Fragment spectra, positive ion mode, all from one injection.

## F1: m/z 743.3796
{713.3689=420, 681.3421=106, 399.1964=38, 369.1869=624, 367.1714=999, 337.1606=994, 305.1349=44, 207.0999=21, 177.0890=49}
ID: Mass differences fit CH2O to 713.3689. Tentative formulas, best first: C42H56NaO10+, score 0.40. Retention time: 386 s.

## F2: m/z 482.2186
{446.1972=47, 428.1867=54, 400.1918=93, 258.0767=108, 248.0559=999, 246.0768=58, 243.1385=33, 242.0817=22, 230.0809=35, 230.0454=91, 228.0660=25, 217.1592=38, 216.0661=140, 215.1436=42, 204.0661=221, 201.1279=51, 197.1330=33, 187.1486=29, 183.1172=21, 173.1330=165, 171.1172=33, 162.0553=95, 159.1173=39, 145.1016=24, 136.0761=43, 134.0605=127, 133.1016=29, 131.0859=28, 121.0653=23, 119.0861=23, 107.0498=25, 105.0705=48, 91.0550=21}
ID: Ion formula probably C27H32NO7+. Another ion of the same compound would help confirm this. Retention time: 389 s.
Fragment ions: 105.0705 = C8H9+; 134.0605 = C8H8NO+; 136.0761 = C8H10NO+; 162.0553 = C9H8NO2+; 173.1330 = C13H17+; 201.1279 = C14H17O+; 204.0661 = C11H10NO3+; 215.1436 = C15H19O+; 216.0661 = C12H10NO3+; 230.0454 = C12H8NO4+; 246.0768 = C13H12NO4+; 248.0559 = C12H10NO5+; 258.0767 = C14H12NO4+; 400.1918 = C26H26NO3+ (CH6O4 lost); 428.1867 = C27H26NO4+ (3 H2O lost); 446.1972 = C27H28NO5+ (2 H2O lost)

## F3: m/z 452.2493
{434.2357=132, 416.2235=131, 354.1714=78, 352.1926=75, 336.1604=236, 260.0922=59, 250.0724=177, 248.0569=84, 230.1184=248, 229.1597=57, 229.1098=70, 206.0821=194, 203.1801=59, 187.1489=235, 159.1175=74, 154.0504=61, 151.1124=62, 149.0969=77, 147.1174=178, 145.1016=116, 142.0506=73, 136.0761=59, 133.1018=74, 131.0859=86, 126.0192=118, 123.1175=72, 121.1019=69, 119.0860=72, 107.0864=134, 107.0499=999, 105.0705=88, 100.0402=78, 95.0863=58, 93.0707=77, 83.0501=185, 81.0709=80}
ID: Tentative formulas, best first: C20H38NO10+, score 0.68; C24H38NO5S+, score 0.24. Assuming C20H38NO10+: fragments: 248.0569 C12H10NO5+, 230.1184 C14H16NO2+, 229.1597 C16H21O+, 206.0821 C11H12NO3+, 203.1801 C15H23+, 187.1489 C14H19+, 159.1175 C12H15+, 154.0504 C7H8NO3+, 151.1124 C10H15O+, 149.0969 C10H13O+, 147.1174 C11H15+, 145.1016 C11H13+, 142.0506 C6H8NO3+, 136.0761 C8H10NO+, 133.1018 C10H13+, 131.0859 C10H11+, 126.0192 C5H4NO3+, 123.1175 C9H15+, 121.1019 C9H13+, 119.0860 C9H11+, 107.0864 C8H11+, 107.0499 C7H7O+, 105.0705 C8H9+, 100.0402 C4H6NO2+, 95.0863 C7H11+, 93.0707 C7H9+, 83.0501 C5H7O+, 81.0709 C6H9+. Retention time: 389 s.

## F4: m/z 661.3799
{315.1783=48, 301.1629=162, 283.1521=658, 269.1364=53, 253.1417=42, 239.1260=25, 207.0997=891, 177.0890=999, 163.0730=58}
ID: Unassigned. Retention time: 394 s.

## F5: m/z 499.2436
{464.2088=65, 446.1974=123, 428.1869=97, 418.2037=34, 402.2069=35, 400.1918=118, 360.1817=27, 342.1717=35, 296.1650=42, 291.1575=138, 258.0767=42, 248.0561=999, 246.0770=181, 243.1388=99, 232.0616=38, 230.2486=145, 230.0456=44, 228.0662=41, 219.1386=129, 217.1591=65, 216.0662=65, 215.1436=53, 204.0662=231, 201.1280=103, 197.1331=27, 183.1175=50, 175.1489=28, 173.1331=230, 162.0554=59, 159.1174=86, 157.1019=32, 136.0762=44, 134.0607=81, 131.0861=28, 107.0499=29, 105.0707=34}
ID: Ion formula probably C27H35N2O7+. Another ion of the same compound would help confirm this. Retention time: 394 s.
Fragment ions: 134.0607 = C8H8NO+; 136.0762 = C8H10NO+; 159.1174 = C12H15+; 162.0554 = C9H8NO2+; 173.1331 = C13H17+; 183.1175 = C14H15+; 201.1280 = C14H17O+; 204.0662 = C11H10NO3+; 215.1436 = C15H19O+; 216.0662 = C12H10NO3+; 217.1591 = C15H21O+; 219.1386 = C14H19O2+; 228.0662 = C13H10NO3+; 230.0456 = C12H8NO4+; 243.1388 = C16H19O2+; 246.0770 = C13H12NO4+; 248.0561 = C12H10NO5+; 258.0767 = C14H12NO4+; 291.1575 = C12H23N2O6+; 296.1650 = C19H22NO2+; 400.1918 = C26H26NO3+ (CH9NO4 lost); 428.1869 = C27H26NO4+ (H9NO3 lost); 446.1974 = C27H28NO5+ (2 H2O + NH3 lost); 464.2088 = C27H30NO6+ (H2O + NH3 lost)

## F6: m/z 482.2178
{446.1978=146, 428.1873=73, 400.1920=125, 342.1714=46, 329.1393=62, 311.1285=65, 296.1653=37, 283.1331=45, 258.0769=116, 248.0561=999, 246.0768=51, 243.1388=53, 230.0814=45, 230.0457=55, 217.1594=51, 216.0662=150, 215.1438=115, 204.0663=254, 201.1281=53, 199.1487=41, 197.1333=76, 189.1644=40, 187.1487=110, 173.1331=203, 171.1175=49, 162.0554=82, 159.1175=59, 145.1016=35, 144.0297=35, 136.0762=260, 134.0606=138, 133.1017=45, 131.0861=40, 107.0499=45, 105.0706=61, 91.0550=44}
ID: Ion formula probably C27H32NO7+. Another ion of the same compound would help confirm this. Retention time: 397 s.
Fragment ions: 91.0550 = C7H7+; 105.0706 = C8H9+; 107.0499 = C7H7O+; 131.0861 = C10H11+; 133.1017 = C10H13+; 134.0606 = C8H8NO+; 136.0762 = C8H10NO+; 159.1175 = C12H15+; 162.0554 = C9H8NO2+; 171.1175 = C13H15+; 173.1331 = C13H17+; 187.1487 = C14H19+; 197.1333 = C15H17+; 199.1487 = C15H19+; 201.1281 = C14H17O+; 204.0663 = C11H10NO3+; 215.1438 = C15H19O+; 216.0662 = C12H10NO3+; 217.1594 = C15H21O+; 230.0457 = C12H8NO4+; 243.1388 = C16H19O2+; 246.0768 = C13H12NO4+; 248.0561 = C12H10NO5+; 258.0769 = C14H12NO4+; 311.1285 = C19H19O4+ (C8H13NO3 lost); 329.1393 = C19H21O5+ (C8H11NO2 lost); 342.1714 = C20H24NO4+ (C7H8O3 lost); 400.1920 = C26H26NO3+ (CH6O4 lost); 428.1873 = C27H26NO4+ (3 H2O lost); 446.1978 = C27H28NO5+ (2 H2O lost)

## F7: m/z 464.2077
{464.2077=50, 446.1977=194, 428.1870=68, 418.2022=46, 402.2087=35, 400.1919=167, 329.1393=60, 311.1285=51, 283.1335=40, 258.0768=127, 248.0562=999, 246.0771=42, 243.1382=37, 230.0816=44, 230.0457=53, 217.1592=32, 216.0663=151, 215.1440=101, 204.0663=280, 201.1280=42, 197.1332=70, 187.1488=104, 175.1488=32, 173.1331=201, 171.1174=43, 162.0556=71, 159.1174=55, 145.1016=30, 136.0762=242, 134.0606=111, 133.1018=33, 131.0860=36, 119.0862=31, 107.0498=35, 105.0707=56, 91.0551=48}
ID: [M+H]+ of C27H29NO6; a weak lead is CC=CC1C(C(=O)c2c(O)c(-c3ccc(O)cc3)c[nH]c2=O)C=C(C)C2CCC(C(=O)O)CC21 or something close to it. Retention time: 397 s.
Structure candidates for C27H29NO6 [M+H]+, most likely first: CC=CC1C(C(=O)c2c(O)c(-c3ccc(O)cc3)c[nH]c2=O)C=C(C)C2CCC(C(=O)O)CC21: 0.42; not listed: 0.58
Fragment ions: 91.0551 = C7H7+; 105.0707 = C8H9+; 134.0606 = C8H8NO+; 136.0762 = C8H10NO+; 159.1174 = C12H15+; 162.0556 = C9H8NO2+; 171.1174 = C13H15+; 173.1331 = C13H17+; 187.1488 = C14H19+; 197.1332 = C15H17+; 201.1280 = C14H17O+; 204.0663 = C11H10NO3+; 215.1440 = C15H19O+; 216.0663 = C12H10NO3+; 230.0457 = C12H8NO4+; 230.0816 = C13H12NO3+; 246.0771 = C13H12NO4+; 248.0562 = C12H10NO5+; 258.0768 = C14H12NO4+; 283.1335 = C18H19O3+ (C9H11NO3 lost); 311.1285 = C19H19O4+ (C8H11NO2 lost); 329.1393 = C19H21O5+ (C8H9NO lost); 400.1919 = C26H26NO3+ (CH2O2 + H2O lost); 418.2022 = C26H28NO4+ (CH2O2 lost); 428.1870 = C27H26NO4+ (2 H2O lost); 446.1977 = C27H28NO5+ (H2O lost); 464.2077 = C27H30NO6+ (precursor)

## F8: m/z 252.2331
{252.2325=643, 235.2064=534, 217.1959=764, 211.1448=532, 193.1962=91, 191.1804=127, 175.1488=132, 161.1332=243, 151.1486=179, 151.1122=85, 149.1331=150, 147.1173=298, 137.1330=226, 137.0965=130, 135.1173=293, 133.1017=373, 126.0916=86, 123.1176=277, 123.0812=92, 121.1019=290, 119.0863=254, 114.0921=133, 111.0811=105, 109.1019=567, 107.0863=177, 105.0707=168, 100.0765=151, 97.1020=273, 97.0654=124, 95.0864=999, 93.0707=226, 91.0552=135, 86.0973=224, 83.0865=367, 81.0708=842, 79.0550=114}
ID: Tentatively the lipid FA 16:2 amide (C16H29NO, [M+H]+). Retention time: 399 s.
Fragment ions: 79.0550 = C6H7+ (C10H23NO lost); 81.0708 = C6H9+ (C10H21NO lost); 83.0865 = C6H11+ (C10H19NO lost); 86.0973 = C5H12N+ (C11H18O lost); 91.0552 = C7H7+ (C9H23NO lost); 93.0707 = C7H9+ (C9H21NO lost); 95.0864 = C7H11+ (C9H19NO lost); 97.0654 = C6H9O+ (C10H21N lost); 97.1020 = C7H13+ (C9H17NO lost); 100.0765 = C5H10NO+ (C11H20 lost); 105.0707 = C8H9+ (C8H21NO lost); 107.0863 = C8H11+ (C8H19NO lost); 109.1019 = C8H13+ (C8H17NO lost); 111.0811 = C7H11O+ (C9H19N lost); 114.0921 = C6H12NO+ (C10H18 lost); 119.0863 = C9H11+ (C7H19NO lost); 121.1019 = C9H13+ (C7H17NO lost); 123.0812 = C8H11O+ (C8H19N lost); 123.1176 = C9H15+ (C7H15NO lost); 126.0916 = C7H12NO+ (C9H18 lost); 133.1017 = C10H13+ (C6H17NO lost); 135.1173 = C10H15+ (C6H15NO lost); 137.0965 = C9H13O+ (C7H17N lost); 137.1330 = C10H17+ (C6H13NO lost); 149.1331 = C11H17+ (C5H13NO lost); 151.1122 = C10H15O+ (C6H15N lost); 151.1486 = C11H19+ (C5H11NO lost); 175.1488 = C13H19+ (C3H11NO lost); 191.1804 = C14H23+ (C2H7NO lost); 193.1962 = C14H25+ (C2H5NO lost); 217.1959 = C16H25+ (H2O + NH3 lost); 235.2064 = C16H27O+ (NH3 lost); 252.2325 = C16H30NO+ (precursor)

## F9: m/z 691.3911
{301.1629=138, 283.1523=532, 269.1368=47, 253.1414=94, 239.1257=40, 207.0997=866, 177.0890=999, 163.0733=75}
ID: Tentative formulas, best first: C32H60NaO14+, score 0.12. Retention time: 399 s.

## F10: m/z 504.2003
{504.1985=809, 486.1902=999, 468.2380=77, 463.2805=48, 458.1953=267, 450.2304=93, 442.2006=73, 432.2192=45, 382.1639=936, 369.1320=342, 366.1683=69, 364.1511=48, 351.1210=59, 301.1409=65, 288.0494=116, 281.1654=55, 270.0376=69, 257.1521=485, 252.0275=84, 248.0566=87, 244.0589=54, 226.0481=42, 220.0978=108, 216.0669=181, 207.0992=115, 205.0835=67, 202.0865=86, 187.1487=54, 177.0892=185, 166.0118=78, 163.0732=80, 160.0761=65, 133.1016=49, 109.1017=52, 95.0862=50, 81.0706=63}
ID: Mass differences fit H2O to 486.1902, CH2O2 to 458.1953. Tentative formulas, best first: C27H31NNaO7+, score 0.65; C24H30N3O9+, score 0.34. Top candidate: [M+Na]+ of C27H31NO7. Assuming C27H31NNaO7+: peaks explained: 486.1902 C27H29NNaO6+, 458.1953 C26H29NNaO5+, 442.2006 C26H29NNaO4+, 382.1639 C20H25NNaO5+, 369.1320 C19H22NaO6+, 366.1683 C20H25NNaO4+, 351.1210 C19H20NaO5+, 288.0494 C12H11NNaO6+, 270.0376 C12H9NNaO5+, 257.1521 C15H22NaO2+, 252.0275 C12H7NNaO4+, 248.0566 C12H10NO5+, 244.0589 C11H11NNaO4+, 226.0481 C11H9NNaO3+, 220.0978 C12H14NO3+, 216.0669 C12H10NO3+, 202.0865 C12H12NO2+, 187.1487 C14H19+, 177.0892 C9H14NaO2+, 166.0118 C5H5NNaO4+, 163.0732 C8H12NaO2+, 160.0761 C10H10NO+, 133.1016 C10H13+, 109.1017 C8H13+, 95.0862 C7H11+, 81.0706 C6H9+. Retention time: 400 s.

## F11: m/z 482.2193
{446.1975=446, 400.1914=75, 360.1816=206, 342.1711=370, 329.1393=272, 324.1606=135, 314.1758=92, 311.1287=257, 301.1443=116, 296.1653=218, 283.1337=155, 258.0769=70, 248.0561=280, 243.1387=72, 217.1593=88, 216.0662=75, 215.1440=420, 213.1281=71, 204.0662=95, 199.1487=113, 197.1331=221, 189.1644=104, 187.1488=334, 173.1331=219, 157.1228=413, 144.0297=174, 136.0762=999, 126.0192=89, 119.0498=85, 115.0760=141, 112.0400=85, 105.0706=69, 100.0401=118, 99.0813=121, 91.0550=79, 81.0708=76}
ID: Likely formula C27H31NO7 ([M+H]+, ion C27H32NO7+). Retention time: 406 s.
Fragment ions: 81.0708 = C6H9+; 91.0550 = C7H7+; 99.0813 = C6H11O+; 100.0401 = C4H6NO2+; 105.0706 = C8H9+; 112.0400 = C5H6NO2+; 115.0760 = C6H11O2+; 119.0498 = C8H7O+; 126.0192 = C5H4NO3+; 136.0762 = C8H10NO+; 144.0297 = C5H6NO4+; 157.1228 = C9H17O2+; 173.1331 = C13H17+; 187.1488 = C14H19+; 189.1644 = C14H21+; 197.1331 = C15H17+; 199.1487 = C15H19+; 204.0662 = C11H10NO3+; 213.1281 = C15H17O+; 215.1440 = C15H19O+; 216.0662 = C12H10NO3+; 217.1593 = C15H21O+; 243.1387 = C16H19O2+; 248.0561 = C12H10NO5+; 258.0769 = C14H12NO4+; 283.1337 = C18H19O3+ (C9H13NO4 lost); 296.1653 = C19H22NO2+ (C8H10O5 lost); 301.1443 = C18H21O4+ (C9H11NO3 lost); 311.1287 = C19H19O4+ (C8H13NO3 lost); 314.1758 = C19H24NO3+ (C8H8O4 lost); 324.1606 = C20H22NO3+ (C7H10O4 lost); 329.1393 = C19H21O5+ (C8H11NO2 lost); 342.1711 = C20H24NO4+ (C7H8O3 lost); 360.1816 = C20H26NO5+ (C7H6O2 lost); 400.1914 = C26H26NO3+ (CH6O4 lost); 446.1975 = C27H28NO5+ (2 H2O lost)

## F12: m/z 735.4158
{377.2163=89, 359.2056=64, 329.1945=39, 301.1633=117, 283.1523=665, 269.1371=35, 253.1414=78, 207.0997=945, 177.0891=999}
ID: No annotation. Retention time: 411 s.

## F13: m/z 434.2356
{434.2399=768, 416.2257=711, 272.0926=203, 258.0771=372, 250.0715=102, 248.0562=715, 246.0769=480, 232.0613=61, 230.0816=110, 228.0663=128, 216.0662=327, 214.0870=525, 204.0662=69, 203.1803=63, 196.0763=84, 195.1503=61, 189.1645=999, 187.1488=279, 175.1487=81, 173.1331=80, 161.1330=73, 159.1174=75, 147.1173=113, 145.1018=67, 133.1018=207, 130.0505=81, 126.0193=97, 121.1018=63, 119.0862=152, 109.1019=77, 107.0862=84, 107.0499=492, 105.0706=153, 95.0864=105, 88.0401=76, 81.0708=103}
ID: Mass differences fit H2O to 416.2257. Small ions: 173.1331 C13H17+, 161.1330 C12H17+, 159.1174 C12H15+, 147.1173 C11H15+, 145.1018 C11H13+, 133.1018 C10H13+, 130.0505 C5H8NO3+, 126.0193 C5H4NO3+, 121.1018 C9H13+, 119.0862 C9H11+, 109.1019 C8H13+, 107.0862 C8H11+, 107.0499 C7H7O+, 105.0706 C8H9+, 95.0864 C7H11+, 88.0401 C3H6NO2+, 81.0708 C6H9+. Tentative formulas, best first: C24H33FNO5+, score 0.12. Retention time: 420 s.

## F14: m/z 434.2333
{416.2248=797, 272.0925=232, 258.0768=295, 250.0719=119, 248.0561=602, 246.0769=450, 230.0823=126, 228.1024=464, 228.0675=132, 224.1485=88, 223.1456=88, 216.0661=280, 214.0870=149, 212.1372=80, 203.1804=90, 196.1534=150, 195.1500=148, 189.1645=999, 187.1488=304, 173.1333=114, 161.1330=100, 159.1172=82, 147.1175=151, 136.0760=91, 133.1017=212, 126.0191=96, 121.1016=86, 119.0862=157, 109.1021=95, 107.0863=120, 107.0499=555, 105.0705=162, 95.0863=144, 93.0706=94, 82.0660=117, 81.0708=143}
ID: Likely formula C27H31NO4 ([M+H]+, ion C27H32NO4+). Retention time: 421 s.
Structure candidates for C27H31NO4 [M+H]+, most likely first: Ilicicolin H, CC=CC1C(C(=O)c2c(O)ncc(-c3ccc(O)cc3)c2O)C=C(C)C2CCC(C)CC21: 0.36; CC1CCC2C(C=CC(C)C2(C)C=CC(=O)c2c(O)c(-c3ccc(O)cc3)c[nH]c2=O)C1: 0.08; not listed: 0.56
Fragment ions: 81.0708 = C6H9+; 82.0660 = C5H8N+; 93.0706 = C7H9+; 95.0863 = C7H11+; 105.0705 = C8H9+; 107.0499 = C7H7O+; 107.0863 = C8H11+; 109.1021 = C8H13+; 119.0862 = C9H11+; 121.1016 = C9H13+; 126.0191 = C5H4NO3+; 133.1017 = C10H13+; 136.0760 = C8H10NO+; 147.1175 = C11H15+; 159.1172 = C12H15+; 161.1330 = C12H17+; 173.1333 = C13H17+; 187.1488 = C14H19+; 189.1645 = C14H21+; 203.1804 = C15H23+; 214.0870 = C13H12NO2+; 216.0661 = C12H10NO3+; 228.0675 = C13H10NO3+; 228.1024 = C14H14NO2+; 230.0823 = C13H12NO3+; 246.0769 = C13H12NO4+ (C14H20 lost); 258.0768 = C14H12NO4+ (C13H20 lost); 272.0925 = C15H14NO4+ (C12H18 lost); 416.2248 = C27H30NO3+ (H2O lost)

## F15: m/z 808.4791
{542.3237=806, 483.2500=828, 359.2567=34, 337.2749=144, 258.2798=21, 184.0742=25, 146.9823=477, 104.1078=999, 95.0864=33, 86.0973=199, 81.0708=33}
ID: Small ions: 104.1078 C5H14NO+, 86.0973 C5H12N+. Retention time: 422 s.

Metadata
The study covers: Epicoccum, Bacillus
Mass spectrometer: Q Exactive
Preparation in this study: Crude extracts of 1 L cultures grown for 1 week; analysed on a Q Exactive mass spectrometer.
Study design: Crude extracts of fungal and bacterial strains isolated from citrus trees under high citrus greening (HLB) pressure were profiled by LC-MS. All strains inhibited Liberibacter crescens in vitro. The design has no replicated comparison groups.
This injection: material: crude extract of culture; setting: light; time: 1 week
Study: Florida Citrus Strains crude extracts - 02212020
Keywords: citrus
Repository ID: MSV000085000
